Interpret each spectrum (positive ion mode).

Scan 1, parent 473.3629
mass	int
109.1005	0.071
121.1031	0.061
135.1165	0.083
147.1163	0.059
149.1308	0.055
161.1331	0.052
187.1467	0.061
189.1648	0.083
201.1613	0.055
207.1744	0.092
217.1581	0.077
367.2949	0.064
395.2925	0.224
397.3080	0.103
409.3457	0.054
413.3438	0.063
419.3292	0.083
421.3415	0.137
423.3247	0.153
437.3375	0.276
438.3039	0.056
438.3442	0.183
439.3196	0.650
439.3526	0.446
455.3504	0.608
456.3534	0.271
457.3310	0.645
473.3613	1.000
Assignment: Ion formula C30H49O4+; adduct and structure open. This scan alone may not settle the call. Estimated probability 0.92. RT = 9.2 min.
Peaks:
  109.1005 C8H13+
  147.1163 C11H15+
  187.1467 C14H19+
  201.1613 C15H21+
  207.1744 C14H23O+
  217.1581 C15H21O+
  367.2949 C26H39O+
  395.2925 C27H39O2+ (C3H10O2 lost)
  397.3080 C27H41O2+ (C3H8O2 lost)
  409.3457 C29H45O+ (CH2O2 + H2O lost)
  413.3438 C28H45O2+ (C2H4O2 lost)
  419.3292 C30H43O+ (3 H2O lost)
  423.3247 C29H43O2+ (CH6O2 lost)
  437.3375 C30H45O2+ (2 H2O lost)
  439.3196 C29H43O3+ (CH6O lost)
  455.3504 C30H47O3+ (H2O lost)
  457.3310 C29H45O4+ (CH4 lost)
  473.3613 C30H49O4+ (precursor)

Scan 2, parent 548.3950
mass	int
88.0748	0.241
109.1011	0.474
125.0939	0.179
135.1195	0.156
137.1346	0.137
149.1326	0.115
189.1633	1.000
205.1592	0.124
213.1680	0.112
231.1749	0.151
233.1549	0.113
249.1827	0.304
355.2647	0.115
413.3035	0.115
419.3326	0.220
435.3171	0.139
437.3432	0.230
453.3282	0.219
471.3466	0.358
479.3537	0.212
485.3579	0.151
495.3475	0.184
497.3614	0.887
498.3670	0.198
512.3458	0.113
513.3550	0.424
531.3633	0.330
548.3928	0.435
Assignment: Best ion formula, uncertain: C32H54NO6+. Estimated probability 0.57. RT = 9.5 min.
Peaks:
  88.0748 C4H10NO+
  109.1011 C8H13+
  125.0939 C8H13O+
  205.1592 C14H21O+
  231.1749 C16H23O+
  233.1549 C15H21O2+
  249.1827 C16H25O2+
  355.2647 C24H35O2+
  413.3035 C27H41O3+
  437.3432 C30H45O2+
  471.3466 C30H47O4+ (C2H7NO2 lost)
  485.3579 C31H49O4+ (CH5NO2 lost)
  495.3475 C32H47O4+ (2 H2O + NH3 lost)
  513.3550 C32H49O5+ (H2O + NH3 lost)
  531.3633 C32H51O6+ (NH3 lost)
  548.3928 C32H54NO6+ (precursor)

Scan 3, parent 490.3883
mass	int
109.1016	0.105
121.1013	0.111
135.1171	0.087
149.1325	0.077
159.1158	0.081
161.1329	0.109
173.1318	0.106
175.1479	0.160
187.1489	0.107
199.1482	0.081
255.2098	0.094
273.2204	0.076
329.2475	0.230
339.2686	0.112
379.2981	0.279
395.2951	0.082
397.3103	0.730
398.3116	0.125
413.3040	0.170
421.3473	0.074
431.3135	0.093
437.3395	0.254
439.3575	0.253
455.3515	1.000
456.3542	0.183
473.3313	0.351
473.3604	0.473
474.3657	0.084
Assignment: Best ion formula, uncertain: C30H52NO4+. Estimated probability 0.81. RT = 9.0 min.
Peaks:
  109.1016 C8H13+
  159.1158 C12H15+
  173.1318 C13H17+
  175.1479 C13H19+
  187.1489 C14H19+
  199.1482 C15H19+
  255.2098 C19H27+
  273.2204 C19H29O+
  329.2475 C22H33O2+
  379.2981 C27H39O+
  395.2951 C27H39O2+ (C3H13NO2 lost)
  397.3103 C27H41O2+ (C3H11NO2 lost)
  413.3040 C27H41O3+ (C3H11NO lost)
  431.3135 C27H43O4+ (C3H9N lost)
  437.3395 C30H45O2+ (2 H2O + NH3 lost)
  455.3515 C30H47O3+ (H2O + NH3 lost)
  473.3604 C30H49O4+ (NH3 lost)

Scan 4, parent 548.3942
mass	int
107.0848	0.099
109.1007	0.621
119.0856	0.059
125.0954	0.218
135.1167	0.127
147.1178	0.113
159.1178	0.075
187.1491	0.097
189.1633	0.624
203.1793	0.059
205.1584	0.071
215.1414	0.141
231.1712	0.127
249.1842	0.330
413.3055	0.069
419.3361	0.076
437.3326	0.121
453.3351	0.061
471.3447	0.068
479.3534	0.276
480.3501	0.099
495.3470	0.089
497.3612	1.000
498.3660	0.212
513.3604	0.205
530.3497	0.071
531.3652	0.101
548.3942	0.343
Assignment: C32H54NO6+; most likely C32H50O6 as [M+NH4]+. No structure assigned. Estimated probability 0.96. RT = 9.6 min.
Peaks:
  107.0848 C8H11+
  109.1007 C8H13+
  119.0856 C9H11+
  125.0954 C8H13O+
  147.1178 C11H15+
  159.1178 C12H15+
  187.1491 C14H19+
  205.1584 C14H21O+
  215.1414 C15H19O+
  231.1712 C16H23O+
  249.1842 C16H25O2+
  413.3055 C27H41O3+
  419.3361 C23H47O6+
  453.3351 C30H45O3+ (C2H9NO3 lost)
  471.3447 C30H47O4+ (C2H7NO2 lost)
  480.3501 C31H46NO3+ (CH8O3 lost)
  495.3470 C32H47O4+ (2 H2O + NH3 lost)
  513.3604 C32H49O5+ (H2O + NH3 lost)
  531.3652 C32H51O6+ (NH3 lost)
  548.3942 C32H54NO6+ (precursor)

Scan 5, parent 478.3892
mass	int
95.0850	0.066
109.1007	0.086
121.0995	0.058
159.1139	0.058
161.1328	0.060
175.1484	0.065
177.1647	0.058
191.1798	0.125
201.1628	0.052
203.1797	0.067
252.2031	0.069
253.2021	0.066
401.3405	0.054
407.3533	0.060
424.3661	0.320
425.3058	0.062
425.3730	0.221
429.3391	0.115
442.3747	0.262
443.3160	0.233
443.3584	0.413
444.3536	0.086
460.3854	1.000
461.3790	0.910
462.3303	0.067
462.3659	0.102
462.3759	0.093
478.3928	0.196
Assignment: Best ion formula, uncertain: C29H52NO4+. This scan alone may not settle the call. RT = 9.2 min

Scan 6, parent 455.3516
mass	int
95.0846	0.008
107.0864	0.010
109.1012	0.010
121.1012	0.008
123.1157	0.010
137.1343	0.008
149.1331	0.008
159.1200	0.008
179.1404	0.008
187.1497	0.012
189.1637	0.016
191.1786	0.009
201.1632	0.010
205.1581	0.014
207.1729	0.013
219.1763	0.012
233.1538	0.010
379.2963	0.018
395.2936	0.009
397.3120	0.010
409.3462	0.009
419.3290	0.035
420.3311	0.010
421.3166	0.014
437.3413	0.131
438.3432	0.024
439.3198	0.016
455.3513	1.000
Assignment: C30H47O3+; most likely C30H46O3 as [M+H]+. No structure assigned. Estimated probability 0.78. RT = 9.4 min.
Peaks:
  95.0846 C7H11+
  107.0864 C8H11+
  109.1012 C8H13+
  187.1497 C14H19+
  201.1632 C15H21+
  205.1581 C14H21O+
  207.1729 C14H23O+
  219.1763 C15H23O+
  233.1538 C15H21O2+
  379.2963 C27H39O+ (C3H8O2 lost)
  395.2936 C27H39O2+ (C3H8O lost)
  397.3120 C27H41O2+ (C3H6O lost)
  409.3462 C29H45O+ (CH2O2 lost)
  419.3290 C30H43O+ (2 H2O lost)
  437.3413 C30H45O2+ (H2O lost)
  439.3198 C29H43O3+ (CH4 lost)
  455.3513 C30H47O3+ (precursor)

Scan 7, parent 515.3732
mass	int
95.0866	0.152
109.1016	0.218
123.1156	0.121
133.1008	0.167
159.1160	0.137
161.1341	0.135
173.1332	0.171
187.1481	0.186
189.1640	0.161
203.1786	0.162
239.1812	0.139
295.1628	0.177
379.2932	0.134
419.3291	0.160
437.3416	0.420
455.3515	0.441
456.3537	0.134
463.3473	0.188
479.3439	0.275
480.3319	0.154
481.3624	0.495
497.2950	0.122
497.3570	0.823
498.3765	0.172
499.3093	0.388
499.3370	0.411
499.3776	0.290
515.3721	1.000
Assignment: Best ion formula, uncertain: C32H51O5+. Estimated probability 0.61. RT = 9.3 min.
Peaks:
  95.0866 C7H11+
  109.1016 C8H13+
  133.1008 C10H13+
  159.1160 C12H15+
  173.1332 C13H17+
  187.1481 C14H19+
  239.1812 C18H23+
  419.3291 C30H43O+ (C2H8O4 lost)
  437.3416 C30H45O2+ (C2H6O3 lost)
  455.3515 C30H47O3+ (C2H4O2 lost)
  497.3570 C32H49O4+ (H2O lost)
  499.3370 C31H47O5+ (CH4 lost)
  515.3721 C32H51O5+ (precursor)

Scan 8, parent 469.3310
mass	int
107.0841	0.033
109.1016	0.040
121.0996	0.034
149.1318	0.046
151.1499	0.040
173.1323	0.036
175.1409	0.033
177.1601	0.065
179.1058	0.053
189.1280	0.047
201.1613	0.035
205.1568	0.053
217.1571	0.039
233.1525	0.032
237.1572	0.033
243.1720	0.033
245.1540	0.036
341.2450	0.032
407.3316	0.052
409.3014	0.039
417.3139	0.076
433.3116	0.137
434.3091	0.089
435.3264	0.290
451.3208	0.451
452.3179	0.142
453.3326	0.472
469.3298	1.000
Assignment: Ion formula C30H45O4+; adduct and structure open. RT = 9.4 min

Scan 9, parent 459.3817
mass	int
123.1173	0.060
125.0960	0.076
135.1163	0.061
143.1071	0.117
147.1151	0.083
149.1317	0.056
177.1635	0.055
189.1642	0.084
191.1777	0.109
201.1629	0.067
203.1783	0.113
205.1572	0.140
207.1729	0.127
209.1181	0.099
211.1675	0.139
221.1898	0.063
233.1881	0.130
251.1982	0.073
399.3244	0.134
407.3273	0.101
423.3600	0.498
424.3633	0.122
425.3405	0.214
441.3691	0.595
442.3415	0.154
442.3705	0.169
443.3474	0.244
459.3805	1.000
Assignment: C30H51O3+; most likely C30H50O3 as [M+H]+. No structure assigned. Estimated probability 0.85. RT = 9.1 min.
Peaks:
  125.0960 C8H13O+
  143.1071 C8H15O2+
  147.1151 C11H15+
  177.1635 C13H21+
  201.1629 C15H21+
  205.1572 C14H21O+
  207.1729 C14H23O+
  209.1181 C12H17O3+
  211.1675 C13H23O2+
  221.1898 C15H25O+
  233.1881 C16H25O+
  251.1982 C16H27O2+
  399.3244 C27H43O2+ (C3H8O lost)
  407.3273 C29H43O+ (CH8O2 lost)
  423.3600 C30H47O+ (2 H2O lost)
  425.3405 C29H45O2+ (CH6O lost)
  441.3691 C30H49O2+ (H2O lost)
  443.3474 C29H47O3+ (CH4 lost)
  459.3805 C30H51O3+ (precursor)

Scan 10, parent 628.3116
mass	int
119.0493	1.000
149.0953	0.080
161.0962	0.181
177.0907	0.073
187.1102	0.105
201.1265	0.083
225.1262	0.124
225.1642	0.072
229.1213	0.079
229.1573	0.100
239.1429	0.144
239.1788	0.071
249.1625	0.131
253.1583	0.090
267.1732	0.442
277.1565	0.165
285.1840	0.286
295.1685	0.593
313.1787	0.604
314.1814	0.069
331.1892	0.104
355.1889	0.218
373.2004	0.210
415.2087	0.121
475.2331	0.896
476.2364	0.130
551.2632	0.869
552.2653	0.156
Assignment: Tentatively CC(=O)OC1C(C)=CC23OC2(CC(C)C3OC(=O)Cc2ccccc2)C(=O)C(C)C(OC(C)=O)C2C(C1OC(C)=O)C2(C)C or a related isomer (C34H42O10, [M+NH4]+). Estimated probability 0.51. RT = 8.9 min.
Peaks:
  119.0493 C8H7O+
  149.0953 C10H13O+
  161.0962 C11H13O+
  177.0907 C11H13O2+
  187.1102 C13H15O+
  201.1265 C14H17O+
  225.1262 C16H17O+
  225.1642 C17H21+
  229.1213 C15H17O2+
  229.1573 C16H21O+
  239.1429 C17H19O+
  239.1788 C18H23+
  249.1625 C19H21+
  253.1583 C18H21O+
  267.1732 C19H23O+
  277.1565 C20H21O+
  285.1840 C19H25O2+
  295.1685 C20H23O2+
  313.1787 C20H25O3+
  331.1892 C20H27O4+
  355.1889 C22H27O4+
  373.2004 C22H29O5+
  415.2087 C24H31O6+
  475.2331 C26H35O8+
  551.2632 C32H39O8+ (C2H7NO2 lost)

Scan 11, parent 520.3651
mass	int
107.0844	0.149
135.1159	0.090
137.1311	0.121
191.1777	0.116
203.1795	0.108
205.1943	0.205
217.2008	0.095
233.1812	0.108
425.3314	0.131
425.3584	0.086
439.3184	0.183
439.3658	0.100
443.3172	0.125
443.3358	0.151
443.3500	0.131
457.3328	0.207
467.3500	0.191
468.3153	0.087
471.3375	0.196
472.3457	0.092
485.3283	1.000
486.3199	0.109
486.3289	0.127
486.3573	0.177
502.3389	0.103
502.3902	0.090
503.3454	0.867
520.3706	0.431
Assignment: Best ion formula, uncertain: C30H50NO6+. Another ion of the same compound would help confirm this. Estimated probability 0.59. RT = 9.5 min.
Peaks:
  107.0844 C8H11+
  137.1311 C10H17+
  205.1943 C15H25+
  439.3184 C29H43O3+ (CH7NO3 lost)
  443.3172 C28H43O4+ (C2H7NO2 lost)
  443.3358 C25H47O6+ (C5H3N lost)
  443.3500 C29H47O3+ (CH3NO3 lost)
  457.3328 C29H45O4+ (CH5NO2 lost)
  468.3153 C29H42NO4+ (CH8O2 lost)
  472.3457 C29H46NO4+ (CH4O2 lost)
  485.3283 C30H45O5+ (H2O + NH3 lost)
  486.3199 C29H44NO5+ (CH6O lost)

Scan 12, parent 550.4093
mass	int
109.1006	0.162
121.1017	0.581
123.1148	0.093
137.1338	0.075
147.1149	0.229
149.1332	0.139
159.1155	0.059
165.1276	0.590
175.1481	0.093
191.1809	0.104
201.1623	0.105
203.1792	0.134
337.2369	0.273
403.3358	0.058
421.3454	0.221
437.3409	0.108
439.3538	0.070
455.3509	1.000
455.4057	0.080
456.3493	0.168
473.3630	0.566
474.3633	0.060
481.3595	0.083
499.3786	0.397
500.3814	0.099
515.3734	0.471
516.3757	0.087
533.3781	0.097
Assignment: C32H56NO6+; most likely C32H52O6 as [M+NH4]+. No structure assigned. Estimated probability 0.89. RT = 9.3 min.
Peaks:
  109.1006 C8H13+
  137.1338 C10H17+
  147.1149 C11H15+
  159.1155 C12H15+
  165.1276 C11H17O+
  175.1481 C13H19+
  201.1623 C15H21+
  337.2369 C20H33O4+
  403.3358 C30H43+
  421.3454 C30H45O+
  437.3409 C30H45O2+
  439.3538 C30H47O2+
  455.3509 C30H47O3+ (C2H9NO3 lost)
  456.3493 C29H46NO3+ (C3H10O3 lost)
  473.3630 C30H49O4+ (C2H7NO2 lost)
  515.3734 C32H51O5+ (H2O + NH3 lost)
  533.3781 C32H53O6+ (NH3 lost)

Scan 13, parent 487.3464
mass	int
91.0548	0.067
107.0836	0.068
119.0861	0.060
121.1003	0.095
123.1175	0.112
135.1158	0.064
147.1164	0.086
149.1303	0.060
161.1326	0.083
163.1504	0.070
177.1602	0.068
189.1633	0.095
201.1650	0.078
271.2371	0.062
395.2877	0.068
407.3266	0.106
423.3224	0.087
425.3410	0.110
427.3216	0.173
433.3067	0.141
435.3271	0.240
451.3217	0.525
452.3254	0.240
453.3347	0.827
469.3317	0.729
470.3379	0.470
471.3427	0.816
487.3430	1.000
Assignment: Ion formula C30H47O5+; adduct and structure open. Estimated probability 0.97. RT = 9.3 min.
Peaks:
  91.0548 C7H7+
  107.0836 C8H11+
  119.0861 C9H11+
  147.1164 C11H15+
  201.1650 C15H21+
  407.3266 C29H43O+ (CH4O4 lost)
  423.3224 C29H43O2+ (CH2O2 + H2O lost)
  425.3410 C29H45O2+ (CH2O3 lost)
  427.3216 C28H43O3+ (C2H4O2 lost)
  433.3067 C30H41O2+ (3 H2O lost)
  451.3217 C30H43O3+ (2 H2O lost)
  469.3317 C30H45O4+ (H2O lost)
  487.3430 C30H47O5+ (precursor)

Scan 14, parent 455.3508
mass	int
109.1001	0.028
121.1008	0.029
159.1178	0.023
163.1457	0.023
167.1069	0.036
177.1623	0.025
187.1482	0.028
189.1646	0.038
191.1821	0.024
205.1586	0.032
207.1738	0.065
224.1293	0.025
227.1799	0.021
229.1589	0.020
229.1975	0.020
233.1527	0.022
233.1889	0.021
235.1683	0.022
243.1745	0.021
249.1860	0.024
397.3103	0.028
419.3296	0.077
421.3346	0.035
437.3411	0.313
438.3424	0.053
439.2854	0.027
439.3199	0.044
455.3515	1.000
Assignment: C30H47O3+; most likely C30H46O3 as [M+H]+. No structure assigned. Estimated probability 0.75. RT = 9.1 min.
Peaks:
  109.1001 C8H13+
  159.1178 C12H15+
  167.1069 C10H15O2+
  177.1623 C13H21+
  187.1482 C14H19+
  205.1586 C14H21O+
  207.1738 C14H23O+
  227.1799 C17H23+
  229.1589 C16H21O+
  233.1527 C15H21O2+
  233.1889 C16H25O+
  235.1683 C15H23O2+
  243.1745 C17H23O+
  249.1860 C16H25O2+
  397.3103 C27H41O2+ (C3H6O lost)
  419.3296 C30H43O+ (2 H2O lost)
  437.3411 C30H45O2+ (H2O lost)
  439.3199 C29H43O3+ (CH4 lost)
  455.3515 C30H47O3+ (precursor)

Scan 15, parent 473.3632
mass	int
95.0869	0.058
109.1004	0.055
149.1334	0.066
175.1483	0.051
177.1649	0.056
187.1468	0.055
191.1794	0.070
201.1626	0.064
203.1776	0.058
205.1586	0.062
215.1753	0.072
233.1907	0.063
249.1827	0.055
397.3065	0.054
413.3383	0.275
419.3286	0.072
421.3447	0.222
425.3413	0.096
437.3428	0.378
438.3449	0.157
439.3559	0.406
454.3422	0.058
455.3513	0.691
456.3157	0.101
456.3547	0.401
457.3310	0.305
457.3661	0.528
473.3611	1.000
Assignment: Best ion formula, uncertain: C30H49O4+. This scan alone may not settle the call. Estimated probability 0.79. RT = 9.5 min.
Peaks:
  95.0869 C7H11+
  109.1004 C8H13+
  175.1483 C13H19+
  177.1649 C13H21+
  187.1468 C14H19+
  201.1626 C15H21+
  205.1586 C14H21O+
  233.1907 C16H25O+
  249.1827 C16H25O2+
  397.3065 C27H41O2+ (C3H8O2 lost)
  413.3383 C28H45O2+ (C2H4O2 lost)
  419.3286 C30H43O+ (3 H2O lost)
  425.3413 C29H45O2+ (CH4O2 lost)
  437.3428 C30H45O2+ (2 H2O lost)
  455.3513 C30H47O3+ (H2O lost)
  457.3310 C29H45O4+ (CH4 lost)
  473.3611 C30H49O4+ (precursor)

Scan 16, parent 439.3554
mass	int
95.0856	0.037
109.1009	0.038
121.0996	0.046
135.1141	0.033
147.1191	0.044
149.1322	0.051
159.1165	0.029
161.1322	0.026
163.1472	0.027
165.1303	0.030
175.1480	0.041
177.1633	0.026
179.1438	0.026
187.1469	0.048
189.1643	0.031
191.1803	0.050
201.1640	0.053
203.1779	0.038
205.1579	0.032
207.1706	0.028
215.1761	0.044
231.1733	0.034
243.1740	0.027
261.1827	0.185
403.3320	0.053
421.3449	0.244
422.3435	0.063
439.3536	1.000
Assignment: Best ion formula, uncertain: C30H47O2+. Estimated probability 0.86. RT = 9.3 min.
Peaks:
  95.0856 C7H11+
  109.1009 C8H13+
  159.1165 C12H15+
  175.1480 C13H19+
  177.1633 C13H21+
  179.1438 C12H19O+
  187.1469 C14H19+
  201.1640 C15H21+
  205.1579 C14H21O+
  231.1733 C16H23O+
  243.1740 C17H23O+
  261.1827 C17H25O2+
  403.3320 C30H43+ (2 H2O lost)
  421.3449 C30H45O+ (H2O lost)
  439.3536 C30H47O2+ (precursor)

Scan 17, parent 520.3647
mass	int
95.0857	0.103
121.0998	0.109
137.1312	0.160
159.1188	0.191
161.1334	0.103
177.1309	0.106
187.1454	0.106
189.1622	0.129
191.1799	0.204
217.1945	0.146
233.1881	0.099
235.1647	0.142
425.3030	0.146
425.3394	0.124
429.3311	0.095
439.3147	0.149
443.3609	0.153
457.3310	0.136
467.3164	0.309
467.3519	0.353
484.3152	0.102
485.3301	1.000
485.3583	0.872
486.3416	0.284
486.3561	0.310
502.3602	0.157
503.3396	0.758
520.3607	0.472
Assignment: Best ion formula, uncertain: C30H50NO6+. Estimated probability 0.54. RT = 9.5 min.
Peaks:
  95.0857 C7H11+
  137.1312 C10H17+
  217.1945 C16H25+
  233.1881 C16H25O+
  425.3030 C28H41O3+ (C2H9NO3 lost)
  425.3394 C29H45O2+ (CH5NO4 lost)
  429.3311 C28H45O3+ (C2H5NO3 lost)
  439.3147 C29H43O3+ (CH7NO3 lost)
  457.3310 C29H45O4+ (CH5NO2 lost)
  467.3164 C30H43O4+ (2 H2O + NH3 lost)
  485.3301 C30H45O5+ (H2O + NH3 lost)
  503.3396 C30H47O6+ (NH3 lost)
  520.3607 C30H50NO6+ (precursor)

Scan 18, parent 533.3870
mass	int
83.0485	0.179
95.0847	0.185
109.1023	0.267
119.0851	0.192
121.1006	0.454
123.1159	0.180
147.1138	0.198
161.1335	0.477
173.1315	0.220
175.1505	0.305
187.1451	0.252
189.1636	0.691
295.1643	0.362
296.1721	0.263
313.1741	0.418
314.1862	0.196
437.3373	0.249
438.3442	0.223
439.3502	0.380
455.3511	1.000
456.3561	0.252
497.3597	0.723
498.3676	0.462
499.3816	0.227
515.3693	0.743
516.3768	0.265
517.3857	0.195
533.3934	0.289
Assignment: Best ion formula, uncertain: C32H53O6+. Another ion of the same compound would help confirm this. Estimated probability 0.84. RT = 9.3 min.
Peaks:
  83.0485 C5H7O+
  95.0847 C7H11+
  109.1023 C8H13+
  119.0851 C9H11+
  173.1315 C13H17+
  437.3373 C30H45O2+ (C2H8O4 lost)
  455.3511 C30H47O3+ (C2H6O3 lost)
  497.3597 C32H49O4+ (2 H2O lost)
  515.3693 C32H51O5+ (H2O lost)

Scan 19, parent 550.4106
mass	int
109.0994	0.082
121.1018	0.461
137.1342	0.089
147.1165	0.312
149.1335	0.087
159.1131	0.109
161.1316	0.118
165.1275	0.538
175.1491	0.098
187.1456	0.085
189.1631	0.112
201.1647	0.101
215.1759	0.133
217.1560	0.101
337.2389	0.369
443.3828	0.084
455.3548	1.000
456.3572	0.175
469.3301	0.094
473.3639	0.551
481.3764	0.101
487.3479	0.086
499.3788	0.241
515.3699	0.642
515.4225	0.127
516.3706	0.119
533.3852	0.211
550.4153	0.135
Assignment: C32H56NO6+; most likely C32H52O6 as [M+NH4]+. No structure assigned. Estimated probability 0.89. RT = 9.5 min.
Peaks:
  109.0994 C8H13+
  147.1165 C11H15+
  165.1275 C11H17O+
  175.1491 C13H19+
  187.1456 C14H19+
  201.1647 C15H21+
  217.1560 C15H21O+
  337.2389 C20H33O4+
  443.3828 C30H51O2+
  455.3548 C30H47O3+ (C2H9NO3 lost)
  469.3301 C30H45O4+ (C2H11NO2 lost)
  473.3639 C30H49O4+ (C2H7NO2 lost)
  515.3699 C32H51O5+ (H2O + NH3 lost)
  533.3852 C32H53O6+ (NH3 lost)
  550.4153 C32H56NO6+ (precursor)

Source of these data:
Source given for the study: eudicotyledons
MS platform: Maxis II q-TOF
Preparation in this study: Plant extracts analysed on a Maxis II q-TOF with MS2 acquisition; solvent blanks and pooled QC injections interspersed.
Project: Various plant parts
Repository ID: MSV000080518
